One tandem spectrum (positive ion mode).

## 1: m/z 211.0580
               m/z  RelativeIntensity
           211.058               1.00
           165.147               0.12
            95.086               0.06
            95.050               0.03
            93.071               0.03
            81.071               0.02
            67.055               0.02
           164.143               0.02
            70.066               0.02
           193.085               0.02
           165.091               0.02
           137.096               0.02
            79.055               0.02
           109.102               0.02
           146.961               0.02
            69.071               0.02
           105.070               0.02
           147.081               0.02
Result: Fragments with one fitting formula: 95.050 C6H7O+, 81.071 C6H9+, 79.055 C6H7+, 69.071 C5H9+, 67.055 C5H7+. Retention time: 4.9 min.

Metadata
Source: Homo sapiens
Study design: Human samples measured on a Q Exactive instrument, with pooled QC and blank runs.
Method: Q Exactive
Dataset: data grenoble-08-06-2020-blabla
